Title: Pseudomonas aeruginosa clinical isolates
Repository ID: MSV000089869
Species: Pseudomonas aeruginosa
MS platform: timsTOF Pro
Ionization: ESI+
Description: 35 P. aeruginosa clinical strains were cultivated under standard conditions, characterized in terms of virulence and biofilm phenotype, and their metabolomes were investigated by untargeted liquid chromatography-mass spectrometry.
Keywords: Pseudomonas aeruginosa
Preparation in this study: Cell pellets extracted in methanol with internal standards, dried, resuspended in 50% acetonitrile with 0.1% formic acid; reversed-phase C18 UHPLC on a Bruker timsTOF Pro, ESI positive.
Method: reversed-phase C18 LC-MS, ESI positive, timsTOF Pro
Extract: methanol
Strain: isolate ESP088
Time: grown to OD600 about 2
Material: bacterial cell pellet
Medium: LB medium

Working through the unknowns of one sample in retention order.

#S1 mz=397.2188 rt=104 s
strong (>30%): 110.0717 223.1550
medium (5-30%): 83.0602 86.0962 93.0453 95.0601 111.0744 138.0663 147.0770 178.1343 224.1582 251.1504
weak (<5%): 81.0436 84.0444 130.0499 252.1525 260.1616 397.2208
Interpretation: Tentatively CCC(C)C(NC(=O)C(N)Cc1cnc[nH]1)C(=O)NC(CCC(N)=O)C(=O)O or a related isomer (C17H28N6O5, [M+H]+).
Possible structures for C17H28N6O5 [M+H]+ (probability): CCC(C)C(NC(=O)C(N)Cc1cnc[nH]1)C(=O)NC(CCC(N)=O)C(=O)O, p=0.18; CC(C)CC(NC(=O)C(N)Cc1cnc[nH]1)C(=O)NC(CCC(N)=O)C(=O)O, p=0.10; none of these, p=0.72
Annotated peaks: 83.0602 = C4H7N2+; 86.0962 = C5H12N+; 93.0453 = C5H5N2+; 95.0601 = C5H7N2+; 110.0717 = C5H8N3+; 138.0663 = C6H8N3O+; 147.0770 = C5H11N2O3+; 178.1343 = C10H16N3+; 251.1504 = C12H19N4O2+; 260.1616 = C11H22N3O4+; 397.2208 = precursor

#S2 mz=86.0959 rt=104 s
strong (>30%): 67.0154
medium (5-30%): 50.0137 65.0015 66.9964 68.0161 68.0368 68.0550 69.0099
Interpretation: The ion is C5H12N+. This scan alone may not settle the call. Some main peaks are unassigned, so the spectrum may be mixed.

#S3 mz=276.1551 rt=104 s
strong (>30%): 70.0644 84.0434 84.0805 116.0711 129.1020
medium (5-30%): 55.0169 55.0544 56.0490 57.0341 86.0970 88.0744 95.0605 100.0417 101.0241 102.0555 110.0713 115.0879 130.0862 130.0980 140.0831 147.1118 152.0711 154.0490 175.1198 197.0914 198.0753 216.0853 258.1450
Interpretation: Best ion formula, uncertain: C11H22N3O5+.
Possible structures for C11H21N3O5 [M+H]+ (probability): gamma-Glutamyllysine, NCCCCC(NC(=O)CCC(N)C(=O)O)C(=O)O, p=0.15; lysylglutamic acid, NCCCCC(N)C(=O)NC(CCC(=O)O)C(=O)O, p=0.10; NC(CCCCNC(=O)CCC(N)C(=O)O)C(=O)O, p=0.07; H-Glu-Lys-OH, NCCCCC(NC(=O)C(N)CCC(=O)O)C(=O)O, p=0.06; none of these, p=0.62
Annotated peaks: 55.0544 = C4H7+; 56.0490 = C3H6N+; 57.0341 = C3H5O+; 70.0644 = C4H8N+; 84.0805 = C5H10N+; 86.0970 = C5H12N+; 95.0605 = C5H7N2+; 101.0241 = C4H5O3+; 102.0555 = C4H8NO2+; 110.0713 = C5H8N3+; 116.0711 = C5H10NO2+; 129.1020 = C6H13N2O+; 130.0862 = C6H12NO2+; 130.0980 = C5H12N3O+; 152.0711 = C8H10NO2+; 197.0914 = C9H13N2O3+ (C2H9NO2 lost); 198.0753 = C9H12NO4+ (C2H10N2O lost); 258.1450 = C11H20N3O4+ (H2O lost)

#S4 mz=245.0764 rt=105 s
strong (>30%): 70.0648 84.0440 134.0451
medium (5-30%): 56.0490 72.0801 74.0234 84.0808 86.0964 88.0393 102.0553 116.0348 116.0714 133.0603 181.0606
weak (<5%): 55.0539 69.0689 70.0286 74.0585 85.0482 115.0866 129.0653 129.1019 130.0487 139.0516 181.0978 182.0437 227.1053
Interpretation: Tentatively PyroGlu-Asp, O=C(O)CC(NC(=O)C1CCC(=O)N1)C(=O)O or a related isomer (C9H12N2O6, [M+H]+).
Possible structures (probability): PyroGlu-Asp, O=C(O)CC(NC(=O)C1CCC(=O)N1)C(=O)O as [M+H]+, p=0.37; NC(CCC(=O)O)C(=O)NC(CC(=O)O)C(=O)O as [M+H-H2O]+, p=0.06; none of these, p=0.57
Annotated peaks: 56.0490 = C3H6N+; 70.0648 = C4H8N+; 72.0801 = C4H10N+; 74.0234 = C2H4NO2+; 84.0440 = C4H6NO+; 84.0808 = C5H10N+; 88.0393 = C3H6NO2+; 102.0553 = C4H8NO2+; 115.0866 = C5H11N2O+; 116.0348 = C4H6NO3+; 116.0714 = C5H10NO2+; 129.1019 = C6H13N2O+; 133.0603 = C4H9N2O3+; 134.0451 = C4H8NO4+; 181.0606 = C8H9N2O3+ (CH2O2 + H2O lost)

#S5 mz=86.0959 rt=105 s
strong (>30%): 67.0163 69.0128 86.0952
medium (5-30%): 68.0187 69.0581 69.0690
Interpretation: The ion is C5H12N+. This scan alone may not settle the call. Some main peaks are unassigned, so the spectrum may be mixed.

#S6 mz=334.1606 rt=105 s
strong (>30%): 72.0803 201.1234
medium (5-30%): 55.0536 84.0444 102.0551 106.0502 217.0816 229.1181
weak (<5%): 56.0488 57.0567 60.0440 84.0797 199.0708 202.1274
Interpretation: [M+H]+ of C13H23N3O7; probably Val-Glu-Ser, CC(C)C(N)C(=O)NC(CCC(=O)O)C(=O)NC(CO)C(=O)O or a near isomer.
Possible structures for C13H23N3O7 [M+H]+ (probability): Val-Glu-Ser, CC(C)C(N)C(=O)NC(CCC(=O)O)C(=O)NC(CO)C(=O)O, p=0.74; none of these, p=0.26
Annotated peaks: 55.0536 = C4H7+; 72.0803 = C4H10N+; 84.0444 = C4H6NO+; 102.0551 = C4H8NO2+; 106.0502 = C3H8NO3+; 201.1234 = C9H17N2O3+; 217.0816 = C8H13N2O5+; 229.1181 = C10H17N2O4+

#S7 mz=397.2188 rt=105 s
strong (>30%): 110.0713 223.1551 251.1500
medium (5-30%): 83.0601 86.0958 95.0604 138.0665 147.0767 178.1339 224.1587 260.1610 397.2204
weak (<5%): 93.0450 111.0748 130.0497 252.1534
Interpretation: Tentatively CCC(C)C(NC(=O)C(N)Cc1cnc[nH]1)C(=O)NC(CCC(N)=O)C(=O)O or a related isomer (C17H28N6O5, [M+H]+).
Possible structures for C17H28N6O5 [M+H]+ (probability): CCC(C)C(NC(=O)C(N)Cc1cnc[nH]1)C(=O)NC(CCC(N)=O)C(=O)O, p=0.18; CC(C)CC(NC(=O)C(N)Cc1cnc[nH]1)C(=O)NC(CCC(N)=O)C(=O)O, p=0.10; none of these, p=0.72
Annotated peaks: 83.0601 = C4H7N2+; 86.0958 = C5H12N+; 93.0450 = C5H5N2+; 95.0604 = C5H7N2+; 110.0713 = C5H8N3+; 138.0665 = C6H8N3O+; 147.0767 = C5H11N2O3+; 178.1339 = C10H16N3+; 251.1500 = C12H19N4O2+; 260.1610 = C11H22N3O4+; 397.2204 = precursor

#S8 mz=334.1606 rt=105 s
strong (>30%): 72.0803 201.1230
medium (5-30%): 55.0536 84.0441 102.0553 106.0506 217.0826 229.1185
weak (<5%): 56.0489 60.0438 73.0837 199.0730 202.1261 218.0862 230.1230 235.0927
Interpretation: [M+H]+ of C13H23N3O7; probably Val-Glu-Ser, CC(C)C(N)C(=O)NC(CCC(=O)O)C(=O)NC(CO)C(=O)O or a near isomer.
Possible structures for C13H23N3O7 [M+H]+ (probability): Val-Glu-Ser, CC(C)C(N)C(=O)NC(CCC(=O)O)C(=O)NC(CO)C(=O)O, p=0.74; none of these, p=0.26
Annotated peaks: 55.0536 = C4H7+; 72.0803 = C4H10N+; 84.0441 = C4H6NO+; 102.0553 = C4H8NO2+; 106.0506 = C3H8NO3+; 201.1230 = C9H17N2O3+; 217.0826 = C8H13N2O5+; 229.1185 = C10H17N2O4+; 235.0927 = C8H15N2O6+ (C5H9NO lost)

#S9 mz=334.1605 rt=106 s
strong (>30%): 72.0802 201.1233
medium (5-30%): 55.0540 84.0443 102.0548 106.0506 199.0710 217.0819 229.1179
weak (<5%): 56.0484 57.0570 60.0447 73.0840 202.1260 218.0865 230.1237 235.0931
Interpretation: [M+H]+ of C13H23N3O7; probably Val-Glu-Ser, CC(C)C(N)C(=O)NC(CCC(=O)O)C(=O)NC(CO)C(=O)O or a near isomer.
Possible structures for C13H23N3O7 [M+H]+ (probability): Val-Glu-Ser, CC(C)C(N)C(=O)NC(CCC(=O)O)C(=O)NC(CO)C(=O)O, p=0.74; none of these, p=0.26
Annotated peaks: 55.0540 = C4H7+; 72.0802 = C4H10N+; 84.0443 = C4H6NO+; 102.0548 = C4H8NO2+; 106.0506 = C3H8NO3+; 199.0710 = C8H11N2O4+; 201.1233 = C9H17N2O3+; 217.0819 = C8H13N2O5+; 229.1179 = C10H17N2O4+

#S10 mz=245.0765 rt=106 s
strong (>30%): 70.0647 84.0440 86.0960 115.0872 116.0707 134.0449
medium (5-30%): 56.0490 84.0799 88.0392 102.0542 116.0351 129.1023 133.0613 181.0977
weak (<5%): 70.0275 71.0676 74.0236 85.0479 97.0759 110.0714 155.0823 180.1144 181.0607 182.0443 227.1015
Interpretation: Tentatively PyroGlu-Asp, O=C(O)CC(NC(=O)C1CCC(=O)N1)C(=O)O or a related isomer (C9H12N2O6, [M+H]+).
Possible structures (probability): PyroGlu-Asp, O=C(O)CC(NC(=O)C1CCC(=O)N1)C(=O)O as [M+H]+, p=0.37; NC(CCC(=O)O)C(=O)NC(CC(=O)O)C(=O)O as [M+H-H2O]+, p=0.06; none of these, p=0.57
Annotated peaks: 56.0490 = C3H6N+; 70.0647 = C4H8N+; 74.0236 = C2H4NO2+; 84.0440 = C4H6NO+; 84.0799 = C5H10N+; 88.0392 = C3H6NO2+; 102.0542 = C4H8NO2+; 115.0872 = C5H11N2O+; 116.0351 = C4H6NO3+; 116.0707 = C5H10NO2+; 129.1023 = C6H13N2O+; 133.0613 = C4H9N2O3+; 134.0449 = C4H8NO4+

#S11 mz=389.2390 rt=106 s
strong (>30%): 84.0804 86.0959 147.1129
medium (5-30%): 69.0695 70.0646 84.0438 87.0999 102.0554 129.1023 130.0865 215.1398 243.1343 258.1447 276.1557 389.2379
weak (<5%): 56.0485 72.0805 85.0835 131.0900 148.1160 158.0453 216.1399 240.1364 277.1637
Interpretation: Tentatively glutamylleucyllysine, CC(C)CC(NC(=O)C(N)CCC(=O)O)C(=O)NC(CCCCN)C(=O)O or a related isomer (C17H32N4O6, [M+H]+). Likely class: Polypeptides.
Possible structures for C17H32N4O6 [M+H]+ (probability): glutamylleucyllysine, CC(C)CC(NC(=O)C(N)CCC(=O)O)C(=O)NC(CCCCN)C(=O)O, p=0.21; leucylglutamyllysine, CC(C)CC(N)C(=O)NC(CCC(=O)O)C(=O)NC(CCCCN)C(=O)O, p=0.09; glutamylisoleucyllysine, CCC(C)C(NC(=O)C(N)CCC(=O)O)C(=O)NC(CCCCN)C(=O)O, p=0.06; IEK, CCC(C)C(N)C(=O)NC(CCC(=O)O)C(=O)NC(CCCCN)C(=O)O, p=0.04; none of these, p=0.60
Annotated peaks: 69.0695 = C5H9+; 70.0646 = C4H8N+; 84.0438 = C4H6NO+; 84.0804 = C5H10N+; 86.0959 = C5H12N+; 102.0554 = C4H8NO2+; 129.1023 = C6H13N2O+; 130.0865 = C6H12NO2+; 147.1129 = C6H15N2O2+; 215.1398 = C10H19N2O3+; 243.1343 = C11H19N2O4+; 258.1447 = C11H20N3O4+; 276.1557 = C11H22N3O5+; 389.2379 = precursor

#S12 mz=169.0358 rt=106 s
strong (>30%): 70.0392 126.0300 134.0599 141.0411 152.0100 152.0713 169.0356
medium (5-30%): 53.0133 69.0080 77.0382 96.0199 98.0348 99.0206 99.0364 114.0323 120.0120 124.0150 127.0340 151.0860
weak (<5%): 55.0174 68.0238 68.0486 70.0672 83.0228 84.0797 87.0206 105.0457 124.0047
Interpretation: [M+H]+ of C5H4N4O3; best candidate, uncertain: Uric acid, O=c1[nH]c(=O)c2[nH]c(O)nc2[nH]1. Likely class: Imidazopyrimidines.
Possible structures for C5H4N4O3 [M+H]+ (probability): Uric acid, O=c1[nH]c(=O)c2[nH]c(O)nc2[nH]1, p=0.61; none of these, p=0.39
Annotated peaks: 53.0133 = C2HN2+; 69.0080 = C2HN2O+; 96.0199 = C3H2N3O+ (C2H3NO2 lost); 98.0348 = C3H4N3O+ (C2HNO2 lost); 124.0150 = C4H2N3O2+ (CH3NO lost); 126.0300 = C4H4N3O2+ (HNCO lost); 141.0411 = C4H5N4O2+ (CO lost); 169.0356 = precursor

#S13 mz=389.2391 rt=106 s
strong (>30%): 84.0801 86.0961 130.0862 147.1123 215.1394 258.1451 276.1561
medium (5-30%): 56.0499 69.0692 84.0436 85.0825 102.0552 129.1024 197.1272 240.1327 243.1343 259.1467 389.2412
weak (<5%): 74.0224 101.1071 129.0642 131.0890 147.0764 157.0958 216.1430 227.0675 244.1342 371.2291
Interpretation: Tentatively glutamylleucyllysine, CC(C)CC(NC(=O)C(N)CCC(=O)O)C(=O)NC(CCCCN)C(=O)O or a related isomer (C17H32N4O6, [M+H]+).
Possible structures for C17H32N4O6 [M+H]+ (probability): glutamylleucyllysine, CC(C)CC(NC(=O)C(N)CCC(=O)O)C(=O)NC(CCCCN)C(=O)O, p=0.21; leucylglutamyllysine, CC(C)CC(N)C(=O)NC(CCC(=O)O)C(=O)NC(CCCCN)C(=O)O, p=0.09; glutamylisoleucyllysine, CCC(C)C(NC(=O)C(N)CCC(=O)O)C(=O)NC(CCCCN)C(=O)O, p=0.06; IEK, CCC(C)C(N)C(=O)NC(CCC(=O)O)C(=O)NC(CCCCN)C(=O)O, p=0.04; none of these, p=0.60
Annotated peaks: 56.0499 = C3H6N+; 69.0692 = C5H9+; 84.0436 = C4H6NO+; 84.0801 = C5H10N+; 86.0961 = C5H12N+; 101.1071 = C5H13N2+; 102.0552 = C4H8NO2+; 129.1024 = C6H13N2O+; 130.0862 = C6H12NO2+; 147.0764 = C5H11N2O3+; 147.1123 = C6H15N2O2+; 215.1394 = C10H19N2O3+; 243.1343 = C11H19N2O4+; 258.1451 = C11H20N3O4+; 276.1561 = C11H22N3O5+; 389.2412 = precursor

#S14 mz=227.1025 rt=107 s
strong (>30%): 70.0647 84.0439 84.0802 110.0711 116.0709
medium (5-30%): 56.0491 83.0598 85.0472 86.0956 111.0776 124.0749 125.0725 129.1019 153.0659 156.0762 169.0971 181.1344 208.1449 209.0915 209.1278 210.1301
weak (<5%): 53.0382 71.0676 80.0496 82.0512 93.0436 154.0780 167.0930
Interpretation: Likely formula C10H14N2O4 ([M+H]+, ion C10H15N2O4+).
Annotated peaks: 53.0382 = C4H5+; 56.0491 = C3H6N+; 70.0647 = C4H8N+; 80.0496 = C5H6N+; 83.0598 = C4H7N2+; 84.0439 = C4H6NO+; 84.0802 = C5H10N+; 86.0956 = C5H12N+; 116.0709 = C5H10NO2+; 124.0749 = C7H10NO+; 129.1019 = C6H13N2O+ (C4H2O3 lost); 153.0659 = C7H9N2O2+ (C3H6O2 lost); 169.0971 = C8H13N2O2+ (C2H2O2 lost); 209.0915 = C10H13N2O3+ (H2O lost)

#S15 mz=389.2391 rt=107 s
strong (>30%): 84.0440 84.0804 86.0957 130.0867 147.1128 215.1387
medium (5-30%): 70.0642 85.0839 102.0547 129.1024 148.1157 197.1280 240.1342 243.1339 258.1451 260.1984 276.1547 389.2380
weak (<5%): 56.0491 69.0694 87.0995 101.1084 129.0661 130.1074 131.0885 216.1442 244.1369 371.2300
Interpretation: Tentatively glutamylleucyllysine, CC(C)CC(NC(=O)C(N)CCC(=O)O)C(=O)NC(CCCCN)C(=O)O or a related isomer (C17H32N4O6, [M+H]+). Likely class: Polypeptides.
Possible structures for C17H32N4O6 [M+H]+ (probability): glutamylleucyllysine, CC(C)CC(NC(=O)C(N)CCC(=O)O)C(=O)NC(CCCCN)C(=O)O, p=0.21; leucylglutamyllysine, CC(C)CC(N)C(=O)NC(CCC(=O)O)C(=O)NC(CCCCN)C(=O)O, p=0.09; glutamylisoleucyllysine, CCC(C)C(NC(=O)C(N)CCC(=O)O)C(=O)NC(CCCCN)C(=O)O, p=0.06; IEK, CCC(C)C(N)C(=O)NC(CCC(=O)O)C(=O)NC(CCCCN)C(=O)O, p=0.04; none of these, p=0.60
Annotated peaks: 70.0642 = C4H8N+; 84.0440 = C4H6NO+; 84.0804 = C5H10N+; 86.0957 = C5H12N+; 101.1084 = C5H13N2+; 102.0547 = C4H8NO2+; 129.1024 = C6H13N2O+; 130.0867 = C6H12NO2+; 147.1128 = C6H15N2O2+; 197.1280 = C10H17N2O2+; 215.1387 = C10H19N2O3+; 240.1342 = C11H18N3O3+; 243.1339 = C11H19N2O4+; 258.1451 = C11H20N3O4+; 276.1547 = C11H22N3O5+; 371.2300 = C17H31N4O5+ (H2O lost); 389.2380 = precursor

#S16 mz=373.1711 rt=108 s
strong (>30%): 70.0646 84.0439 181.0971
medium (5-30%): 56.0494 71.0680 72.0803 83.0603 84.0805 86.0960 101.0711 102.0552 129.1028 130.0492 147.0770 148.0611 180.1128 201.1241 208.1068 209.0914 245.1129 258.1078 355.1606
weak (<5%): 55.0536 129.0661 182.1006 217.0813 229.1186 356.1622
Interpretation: Tentatively Gln-Pro-Glu, NC(=O)CCC(N)C(=O)N1CCCC1C(=O)NC(CCC(=O)O)C(=O)O or a related isomer (C15H24N4O7, [M+H]+).
Possible structures for C15H24N4O7 [M+H]+ (probability): Gln-Pro-Glu, NC(=O)CCC(N)C(=O)N1CCCC1C(=O)NC(CCC(=O)O)C(=O)O, p=0.37; none of these, p=0.63
Annotated peaks: 55.0536 = C4H7+; 56.0494 = C3H6N+; 70.0646 = C4H8N+; 72.0803 = C4H10N+; 83.0603 = C4H7N2+; 84.0439 = C4H6NO+; 84.0805 = C5H10N+; 86.0960 = C5H12N+; 101.0711 = C4H9N2O+; 102.0552 = C4H8NO2+; 129.1028 = C6H13N2O+; 130.0492 = C5H8NO3+; 147.0770 = C5H11N2O3+; 148.0611 = C5H10NO4+; 180.1128 = C9H14N3O+; 181.0971 = C9H13N2O2+; 201.1241 = C9H17N2O3+; 209.0914 = C10H13N2O3+; 217.0813 = C8H13N2O5+; 229.1186 = C10H17N2O4+; 245.1129 = C10H17N2O5+; 258.1078 = C10H16N3O5+; 355.1606 = C15H23N4O6+ (H2O lost)

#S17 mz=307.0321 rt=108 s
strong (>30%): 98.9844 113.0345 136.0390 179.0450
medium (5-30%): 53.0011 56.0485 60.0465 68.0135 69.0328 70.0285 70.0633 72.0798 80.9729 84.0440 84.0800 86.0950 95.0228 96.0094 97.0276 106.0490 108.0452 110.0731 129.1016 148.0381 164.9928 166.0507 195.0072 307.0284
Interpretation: Likely formula C9H11N2O8P ([M+H]+, ion C9H12N2O8P+).
Annotated peaks: 68.0135 = C3H2NO+; 69.0328 = C4H5O+; 70.0285 = C3H4NO+; 80.9729 = H2O3P+; 84.0440 = C4H6NO+; 84.0800 = C5H10N+; 97.0276 = C5H5O2+; 98.9844 = H4O4P+; 106.0490 = C3H8NO3+; 108.0452 = C6H6NO+; 113.0345 = C4H5N2O2+; 136.0390 = C7H6NO2+; 166.0507 = C8H8NO3+; 179.0450 = C8H7N2O3+; 195.0072 = C8H6NO3P+•

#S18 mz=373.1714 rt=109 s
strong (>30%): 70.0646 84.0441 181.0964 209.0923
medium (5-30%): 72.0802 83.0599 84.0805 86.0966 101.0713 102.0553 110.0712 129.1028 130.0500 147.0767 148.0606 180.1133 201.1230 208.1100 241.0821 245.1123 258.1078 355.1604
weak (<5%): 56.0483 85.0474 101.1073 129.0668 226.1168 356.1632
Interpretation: Tentatively Gln-Pro-Glu, NC(=O)CCC(N)C(=O)N1CCCC1C(=O)NC(CCC(=O)O)C(=O)O or a related isomer (C15H24N4O7, [M+H]+).
Possible structures for C15H24N4O7 [M+H]+ (probability): Gln-Pro-Glu, NC(=O)CCC(N)C(=O)N1CCCC1C(=O)NC(CCC(=O)O)C(=O)O, p=0.37; none of these, p=0.63
Annotated peaks: 70.0646 = C4H8N+; 72.0802 = C4H10N+; 83.0599 = C4H7N2+; 84.0441 = C4H6NO+; 84.0805 = C5H10N+; 86.0966 = C5H12N+; 101.0713 = C4H9N2O+; 102.0553 = C4H8NO2+; 110.0712 = C5H8N3+; 129.1028 = C6H13N2O+; 130.0500 = C5H8NO3+; 147.0767 = C5H11N2O3+; 148.0606 = C5H10NO4+; 180.1133 = C9H14N3O+; 181.0964 = C9H13N2O2+; 201.1230 = C9H17N2O3+; 208.1100 = C12H16O3+•; 209.0923 = C10H13N2O3+; 241.0821 = C10H13N2O5+; 245.1123 = C10H17N2O5+; 258.1078 = C10H16N3O5+; 355.1604 = C15H23N4O6+ (H2O lost)

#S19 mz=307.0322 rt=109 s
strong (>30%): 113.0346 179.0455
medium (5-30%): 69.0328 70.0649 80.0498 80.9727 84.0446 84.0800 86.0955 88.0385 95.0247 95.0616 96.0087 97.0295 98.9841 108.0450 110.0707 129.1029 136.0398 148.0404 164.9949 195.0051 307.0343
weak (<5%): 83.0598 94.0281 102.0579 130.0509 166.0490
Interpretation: Likely formula C9H11N2O8P ([M+H]+, ion C9H12N2O8P+).
Annotated peaks: 69.0328 = C4H5O+; 70.0649 = C4H8N+; 80.0498 = C5H6N+; 80.9727 = H2O3P+; 83.0598 = C4H7N2+; 84.0446 = C4H6NO+; 84.0800 = C5H10N+; 88.0385 = C3H6NO2+; 94.0281 = C5H4NO+; 95.0247 = C4H3N2O+; 96.0087 = C4H2NO2+; 98.9841 = H4O4P+; 108.0450 = C6H6NO+; 113.0346 = C4H5N2O2+; 130.0509 = C5H8NO3+; 136.0398 = C7H6NO2+; 148.0404 = C8H6NO2+; 164.9949 = C4H6O5P+; 166.0490 = C8H8NO3+; 179.0455 = C8H7N2O3+; 195.0051 = C5H8O6P+; 307.0343 = precursor
